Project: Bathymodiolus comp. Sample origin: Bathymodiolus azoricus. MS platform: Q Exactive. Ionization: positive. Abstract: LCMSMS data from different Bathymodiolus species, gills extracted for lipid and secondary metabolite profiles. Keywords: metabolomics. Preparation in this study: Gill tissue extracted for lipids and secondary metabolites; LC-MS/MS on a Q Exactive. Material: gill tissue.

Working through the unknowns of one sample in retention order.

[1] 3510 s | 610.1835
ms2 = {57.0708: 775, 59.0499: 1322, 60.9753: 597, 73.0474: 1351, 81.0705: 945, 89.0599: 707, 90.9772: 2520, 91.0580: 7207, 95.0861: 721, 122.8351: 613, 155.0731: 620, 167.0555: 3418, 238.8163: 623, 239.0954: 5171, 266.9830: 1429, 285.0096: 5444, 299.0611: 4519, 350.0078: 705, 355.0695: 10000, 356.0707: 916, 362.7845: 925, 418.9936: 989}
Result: Likely siloxane background ion. Confidence 0.95.

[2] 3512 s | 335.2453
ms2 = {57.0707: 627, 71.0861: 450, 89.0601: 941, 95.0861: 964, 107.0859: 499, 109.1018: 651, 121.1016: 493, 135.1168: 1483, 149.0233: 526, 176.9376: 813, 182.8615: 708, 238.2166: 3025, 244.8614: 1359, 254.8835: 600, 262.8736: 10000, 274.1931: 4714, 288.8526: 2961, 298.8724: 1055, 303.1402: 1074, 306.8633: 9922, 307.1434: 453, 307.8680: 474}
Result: Fragments with one fitting formula: 135.1168 C10H15+, 109.1018 C8H13+, 95.0861 C7H11+, 89.0601 C4H9O2+, 57.0707 C4H9+. Formula: undetermined. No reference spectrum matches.

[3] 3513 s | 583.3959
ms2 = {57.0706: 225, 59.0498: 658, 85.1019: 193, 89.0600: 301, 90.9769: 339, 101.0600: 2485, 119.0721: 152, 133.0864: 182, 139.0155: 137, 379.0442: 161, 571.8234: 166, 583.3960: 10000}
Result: Tentative formulas, best first: C29H60O9P+ 0.57; C34H56NaO6+ 0.12. Top candidate: [M+H]+ of C29H59O9P. Under C29H60O9P+: assigned ions: 139.0155 C3H8O4P+, 133.0864 C6H13O3+, 101.0600 C5H9O2+, 89.0600 C4H9O2+, 85.1019 C6H13+, 59.0498 C3H7O+, 57.0706 C4H9+. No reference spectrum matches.

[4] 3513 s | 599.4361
ms2 = {57.0343: (1304, "C3H5O+"), 57.0707: (884, "C4H9+"), 59.0499: (10000, "C3H7O+"), 69.0707: 339, 81.0705: (504, "C6H9+"), 83.0864: (452, "C6H11+"), 89.0604: (979, "C4H9O2+"), 90.9770: 755, 93.0704: 303, 95.0859: (879, "C7H11+"), 97.1015: 364, 101.0600: (1714, "C5H9O2+"), 115.0755: (527, "C6H11O2+"), 117.0911: (1678, "C6H13O2+"), 139.0148: 332, 220.9357: 302, 289.1151: 501, 307.1256: 1246, 315.1300: (1097, "C11H23O10+"), 317.1449: (3459, "C11H25O10+"), 335.1543: 1957, 599.4346: (1135, "C30H63O11+ precursor")}
Result: Tentatively PPG (10), CC(O)COC(C)COC(C)COC(C)COC(C)COC(C)COC(C)COC(C)COC(C)COC(C)CO (C30H62O11, [M+H]+). Class: Organooxygen compounds. Confidence 0.60.
Ranked candidates for C30H62O11 [M+H]+: PPG (10), CC(O)COC(C)COC(C)COC(C)COC(C)COC(C)COC(C)COC(C)COC(C)COC(C)CO (0.60) | CC(O)COC(C)COC(C)COC(C)COC(C)COCC(C)OCC(C)OCC(C)OCC(C)OCC(C)O (0.03) | something else (0.37)

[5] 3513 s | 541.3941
ms2 = {57.0342: (803, "C3H5O+"), 57.0704: (741, "C4H9+"), 59.0499: (10000, "C3H7O+"), 69.0705: 215, 71.0862: 237, 81.0705: 230, 85.1018: 260, 89.0601: (894, "C4H9O2+"), 90.9771: 673, 95.0858: 227, 101.0602: (2164, "C5H9O2+"), 115.0760: 233, 117.0912: (2135, "C6H13O2+"), 133.0859: 213, 175.1315: 159, 209.9384: 133, 274.9517: 280, 342.7967: 295, 364.7823: 323, 366.7842: 204, 366.8349: 186, 368.7754: 234}
Result: [M+H]+ of C27H56O10; probably PPG (9), CC(O)COC(C)COC(C)COC(C)COC(C)COC(C)COC(C)COC(C)COC(C)CO or a near isomer. Class: Organooxygen compounds. Confidence 0.80.
Ranked candidates for C27H56O10 [M+H]+: PPG (9), CC(O)COC(C)COC(C)COC(C)COC(C)COC(C)COC(C)COC(C)COC(C)CO (0.36) | something else (0.64)

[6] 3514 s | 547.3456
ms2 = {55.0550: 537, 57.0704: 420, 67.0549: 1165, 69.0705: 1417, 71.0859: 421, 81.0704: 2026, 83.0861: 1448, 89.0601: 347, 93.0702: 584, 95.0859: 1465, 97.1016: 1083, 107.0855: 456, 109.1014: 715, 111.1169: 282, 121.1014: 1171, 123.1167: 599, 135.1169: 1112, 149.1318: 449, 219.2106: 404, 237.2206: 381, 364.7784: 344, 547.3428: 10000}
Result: Fragments with one fitting formula: 135.1169 C10H15+, 123.1167 C9H15+, 121.1014 C9H13+, 111.1169 C8H15+, 109.1014 C8H13+, 107.0855 C8H11+, 97.1016 C7H13+, 95.0859 C7H11+, 93.0702 C7H9+, 89.0601 C4H9O2+, 83.0861 C6H11+, 81.0704 C6H9+, 71.0859 C5H11+, 69.0705 C5H9+, 67.0549 C5H7+, 57.0704 C4H9+, 55.0550 C4H7+. Commonly read as 89.0601 (polyethylene glycol unit), though other structures fit. Tentative formulas, best first: C28H51O10+ 0.12. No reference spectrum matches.

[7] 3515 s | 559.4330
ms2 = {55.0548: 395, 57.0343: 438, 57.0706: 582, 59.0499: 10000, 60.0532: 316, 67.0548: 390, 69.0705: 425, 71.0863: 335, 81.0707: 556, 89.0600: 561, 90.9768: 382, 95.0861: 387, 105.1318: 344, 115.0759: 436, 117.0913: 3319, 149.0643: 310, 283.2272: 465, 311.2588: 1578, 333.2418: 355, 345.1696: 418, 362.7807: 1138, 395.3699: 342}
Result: Fragments with one fitting formula: 117.0913 C6H13O2+, 89.0600 C4H9O2+, 81.0707 C6H9+, 59.0499 C3H7O+, 57.0706 C4H9+. Tentative formulas, best first: C33H60NaO5+ 0.11. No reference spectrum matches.

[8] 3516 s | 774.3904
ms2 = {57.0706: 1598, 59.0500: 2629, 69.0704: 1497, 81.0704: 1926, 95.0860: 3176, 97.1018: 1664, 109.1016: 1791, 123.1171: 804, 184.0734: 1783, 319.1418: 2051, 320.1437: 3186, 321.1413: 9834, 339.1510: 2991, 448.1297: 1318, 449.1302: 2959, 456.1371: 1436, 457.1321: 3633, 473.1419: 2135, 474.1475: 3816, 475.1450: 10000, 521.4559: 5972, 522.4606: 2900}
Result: Fragments with one fitting formula: 123.1171 C9H15+, 109.1016 C8H13+, 97.1018 C7H13+, 95.0860 C7H11+, 81.0704 C6H9+, 69.0704 C5H9+, 57.0706 C4H9+. Formula: undetermined. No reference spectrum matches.

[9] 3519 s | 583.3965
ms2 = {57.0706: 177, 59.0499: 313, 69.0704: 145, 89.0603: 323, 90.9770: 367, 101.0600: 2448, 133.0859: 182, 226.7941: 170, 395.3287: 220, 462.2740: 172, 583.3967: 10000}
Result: Fragments with one fitting formula: 101.0600 C5H9O2+, 89.0603 C4H9O2+, 69.0704 C5H9+, 59.0499 C3H7O+, 57.0706 C4H9+. Tentative formulas, best first: C29H60O9P+ 0.48; C34H56NaO6+ 0.11; C31H60KO7+ 0.09. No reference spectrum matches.

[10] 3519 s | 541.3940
ms2 = {57.0342: (805, "C3H5O+"), 57.0706: 328, 59.0499: (10000, "C3H7O+"), 66.9793: 1220, 68.8917: 150, 69.0706: 162, 86.0969: 222, 89.0602: (776, "C4H9O2+"), 90.9771: 1011, 101.0600: (2050, "C5H9O2+"), 108.0964: 195, 117.0912: (2275, "C6H13O2+"), 133.0864: 231, 175.1332: 172, 248.1723: 192, 256.0682: 148, 274.9545: 286, 338.8019: 207, 342.7987: 324, 368.7771: 237}
Result: [M+H]+ of C27H56O10; probably PPG (9), CC(O)COC(C)COC(C)COC(C)COC(C)COC(C)COC(C)COC(C)COC(C)CO or a near isomer. Class: Organooxygen compounds. Confidence 0.80.
Ranked candidates for C27H56O10 [M+H]+: PPG (9), CC(O)COC(C)COC(C)COC(C)COC(C)COC(C)COC(C)COC(C)COC(C)CO (0.36) | something else (0.64)

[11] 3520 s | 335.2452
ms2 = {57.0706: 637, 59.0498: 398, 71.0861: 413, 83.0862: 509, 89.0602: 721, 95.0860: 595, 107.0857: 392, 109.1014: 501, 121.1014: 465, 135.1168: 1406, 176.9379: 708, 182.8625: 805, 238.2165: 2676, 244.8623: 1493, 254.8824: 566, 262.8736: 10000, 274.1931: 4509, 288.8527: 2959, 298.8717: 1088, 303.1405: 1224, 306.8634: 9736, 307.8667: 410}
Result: Fragments with one fitting formula: 135.1168 C10H15+, 109.1014 C8H13+, 95.0860 C7H11+, 89.0602 C4H9O2+, 83.0862 C6H11+, 57.0706 C4H9+. Formula: undetermined. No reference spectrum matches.

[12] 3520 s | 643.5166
ms2 = {57.0707: 328, 59.0499: (412, "C3H7O+"), 67.0550: (600, "C5H7+"), 69.0706: 375, 81.0704: (887, "C6H9+"), 83.0859: (403, "C6H11+"), 90.9771: 370, 93.0702: 195, 95.0860: (942, "C7H11+"), 97.1017: 341, 109.1015: (441, "C8H13+"), 121.1014: 328, 123.1169: 171, 133.1014: 199, 256.2629: 595, 262.2528: (5576, "C18H32N+"), 263.2568: 459, 280.2634: (1738, "C18H34NO+"), 500.4826: (10000, "C34H62NO+"), 501.4863: 1527, 518.4930: (2800, "C34H64NO2+"), 519.4971: 456}
Result: Tentatively CCCCCCCCCC=CCCC=CC(O)C(COP(=O)(O)CCN)NC(=O)CCCCCCCCCCCCCCC or a related isomer (C36H71N2O5P, [M+H]+). Class: Sphingolipids. Confidence 0.52.
Ranked candidates for C36H71N2O5P [M+H]+: CCCCCCCCCC=CCCC=CC(O)C(COP(=O)(O)CCN)NC(=O)CCCCCCCCCCCCCCC (0.28) | something else (0.72)

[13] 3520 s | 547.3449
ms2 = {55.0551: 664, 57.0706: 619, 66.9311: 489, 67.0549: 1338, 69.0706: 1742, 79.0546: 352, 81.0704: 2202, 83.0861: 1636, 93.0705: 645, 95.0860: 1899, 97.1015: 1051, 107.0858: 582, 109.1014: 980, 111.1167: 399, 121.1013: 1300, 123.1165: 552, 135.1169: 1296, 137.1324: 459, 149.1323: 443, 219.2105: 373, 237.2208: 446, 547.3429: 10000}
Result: Fragments with one fitting formula: 149.1323 C11H17+, 137.1324 C10H17+, 135.1169 C10H15+, 121.1013 C9H13+, 111.1167 C8H15+, 109.1014 C8H13+, 107.0858 C8H11+, 97.1015 C7H13+, 95.0860 C7H11+, 93.0705 C7H9+, 83.0861 C6H11+, 81.0704 C6H9+, 79.0546 C6H7+, 69.0706 C5H9+, 67.0549 C5H7+, 57.0706 C4H9+. Formula: undetermined. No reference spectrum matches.

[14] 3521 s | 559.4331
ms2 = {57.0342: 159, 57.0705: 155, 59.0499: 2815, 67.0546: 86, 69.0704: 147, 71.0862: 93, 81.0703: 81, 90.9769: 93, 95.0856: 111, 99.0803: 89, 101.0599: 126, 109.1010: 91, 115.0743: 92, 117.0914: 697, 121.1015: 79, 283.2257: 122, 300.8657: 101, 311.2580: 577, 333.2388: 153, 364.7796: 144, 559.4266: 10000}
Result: Fragments with one fitting formula: 117.0914 C6H13O2+, 69.0704 C5H9+, 59.0499 C3H7O+, 57.0705 C4H9+, 57.0342 C3H5O+. Tentative formulas, best first: C33H60NaO5+ 0.13. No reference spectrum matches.

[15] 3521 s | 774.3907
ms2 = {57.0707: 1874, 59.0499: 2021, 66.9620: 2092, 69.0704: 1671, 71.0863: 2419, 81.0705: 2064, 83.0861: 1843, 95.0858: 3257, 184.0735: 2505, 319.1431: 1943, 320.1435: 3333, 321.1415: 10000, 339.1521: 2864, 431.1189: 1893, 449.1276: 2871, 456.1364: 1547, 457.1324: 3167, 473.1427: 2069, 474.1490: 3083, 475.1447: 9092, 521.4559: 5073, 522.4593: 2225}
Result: Fragments with one fitting formula: 95.0858 C7H11+, 83.0861 C6H11+, 81.0705 C6H9+, 71.0863 C5H11+, 69.0704 C5H9+, 59.0499 C3H7O+. Formula: undetermined. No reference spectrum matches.

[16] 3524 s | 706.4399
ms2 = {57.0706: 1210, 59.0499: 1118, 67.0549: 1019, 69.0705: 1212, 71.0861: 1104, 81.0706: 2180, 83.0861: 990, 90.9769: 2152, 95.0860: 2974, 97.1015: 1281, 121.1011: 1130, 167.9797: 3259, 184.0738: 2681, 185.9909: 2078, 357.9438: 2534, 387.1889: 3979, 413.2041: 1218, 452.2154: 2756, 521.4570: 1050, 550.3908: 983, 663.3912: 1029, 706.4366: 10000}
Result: Fragments with one fitting formula: 121.1011 C9H13+, 97.1015 C7H13+, 95.0860 C7H11+, 83.0861 C6H11+, 81.0706 C6H9+, 71.0861 C5H11+, 69.0705 C5H9+, 67.0549 C5H7+, 59.0499 C3H7O+, 57.0706 C4H9+. Formula: undetermined. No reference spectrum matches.

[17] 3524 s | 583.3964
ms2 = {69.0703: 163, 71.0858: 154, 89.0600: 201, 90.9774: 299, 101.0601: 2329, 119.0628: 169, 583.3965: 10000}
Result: Tentative formulas, best first: C29H60O9P+ 0.62. Top candidate: [M+H]+ of C29H59O9P. Under C29H60O9P+: peaks explained: 101.0601 C5H9O2+, 89.0600 C4H9O2+, 71.0858 C5H11+, 69.0703 C5H9+. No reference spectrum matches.

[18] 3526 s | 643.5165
ms2 = {59.0499: (403, "C3H7O+"), 67.0549: (441, "C5H7+"), 69.0705: (553, "C5H9+"), 81.0704: (956, "C6H9+"), 83.0861: (512, "C6H11+"), 90.9770: 292, 93.0703: 284, 95.0859: (847, "C7H11+"), 109.1017: (438, "C8H13+"), 119.0857: 288, 121.1016: 299, 126.0317: 303, 133.1014: 316, 245.2262: 346, 262.2529: (5347, "C18H32N+"), 263.2561: 371, 280.2633: (2045, "C18H34NO+"), 312.1673: 180, 500.4824: (10000, "C34H62NO+"), 501.4864: 1431, 518.4924: 2559, 519.4976: 362}
Result: Tentatively CCCCCCCCCC=CCCC=CC(O)C(COP(=O)(O)CCN)NC(=O)CCCCCCCCCCCCCCC or a related isomer (C36H71N2O5P, [M+H]+). Class: Sphingolipids. Confidence 0.52.
Ranked candidates for C36H71N2O5P [M+H]+: CCCCCCCCCC=CCCC=CC(O)C(COP(=O)(O)CCN)NC(=O)CCCCCCCCCCCCCCC (0.28) | something else (0.72)

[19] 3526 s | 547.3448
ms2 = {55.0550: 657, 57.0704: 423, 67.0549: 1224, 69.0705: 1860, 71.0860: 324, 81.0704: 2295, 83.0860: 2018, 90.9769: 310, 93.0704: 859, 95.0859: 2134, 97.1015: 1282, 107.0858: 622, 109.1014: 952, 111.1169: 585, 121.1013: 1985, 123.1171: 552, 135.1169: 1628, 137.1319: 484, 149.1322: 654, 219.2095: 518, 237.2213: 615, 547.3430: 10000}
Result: Fragments with one fitting formula: 135.1169 C10H15+, 123.1171 C9H15+, 121.1013 C9H13+, 111.1169 C8H15+, 109.1014 C8H13+, 107.0858 C8H11+, 97.1015 C7H13+, 95.0859 C7H11+, 93.0704 C7H9+, 83.0860 C6H11+, 81.0704 C6H9+, 71.0860 C5H11+, 69.0705 C5H9+, 67.0549 C5H7+, 57.0704 C4H9+. Tentative formulas, best first: C32H51O5S+ 0.36; C26H52NaO10+ 0.11. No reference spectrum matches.

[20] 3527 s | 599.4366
ms2 = {57.0343: (456, "C3H5O+"), 57.0706: 317, 59.0499: (10000, "C3H7O+"), 69.0705: (419, "C5H9+"), 81.0704: (866, "C6H9+"), 83.0859: (828, "C6H11+"), 89.0601: (805, "C4H9O2+"), 90.9770: 1141, 95.0861: (484, "C7H11+"), 97.1016: 374, 101.0600: (1509, "C5H9O2+"), 109.1015: (446, "C8H13+"), 117.0909: (2216, "C6H13O2+"), 217.1947: 329, 287.0987: 374, 289.1141: (1650, "C9H21O10+"), 307.1245: 1420, 315.1299: (1416, "C11H23O10+"), 317.1450: (5010, "C11H25O10+"), 333.1404: 348, 335.1557: 2401, 599.4332: (358, "C30H63O11+ precursor")}
Result: Tentatively PPG (10), CC(O)COC(C)COC(C)COC(C)COC(C)COC(C)COC(C)COC(C)COC(C)COC(C)CO (C30H62O11, [M+H]+). Class: Organooxygen compounds. Confidence 0.61.
Ranked candidates for C30H62O11 [M+H]+: PPG (10), CC(O)COC(C)COC(C)COC(C)COC(C)COC(C)COC(C)COC(C)COC(C)COC(C)CO (0.61) | CC(O)COC(C)COC(C)COC(C)COC(C)COCC(C)OCC(C)OCC(C)OCC(C)OCC(C)O (0.03) | something else (0.36)

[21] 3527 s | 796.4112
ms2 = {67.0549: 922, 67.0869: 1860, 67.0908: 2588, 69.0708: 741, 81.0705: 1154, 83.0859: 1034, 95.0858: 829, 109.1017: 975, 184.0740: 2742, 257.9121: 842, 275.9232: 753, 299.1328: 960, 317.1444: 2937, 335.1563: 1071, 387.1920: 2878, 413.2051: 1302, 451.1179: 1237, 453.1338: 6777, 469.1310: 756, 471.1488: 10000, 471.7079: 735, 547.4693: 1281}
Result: Tentative composition C40H62NO15+.

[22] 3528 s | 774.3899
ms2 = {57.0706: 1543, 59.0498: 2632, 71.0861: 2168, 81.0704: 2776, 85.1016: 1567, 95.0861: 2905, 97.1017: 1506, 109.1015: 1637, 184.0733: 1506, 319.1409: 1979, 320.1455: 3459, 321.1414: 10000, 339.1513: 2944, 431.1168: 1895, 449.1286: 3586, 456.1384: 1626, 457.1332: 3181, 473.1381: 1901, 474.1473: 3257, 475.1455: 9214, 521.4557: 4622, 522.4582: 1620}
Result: Fragments with one fitting formula: 109.1015 C8H13+, 97.1017 C7H13+, 95.0861 C7H11+, 85.1016 C6H13+, 81.0704 C6H9+, 71.0861 C5H11+, 59.0498 C3H7O+, 57.0706 C4H9+. Formula: undetermined. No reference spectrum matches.
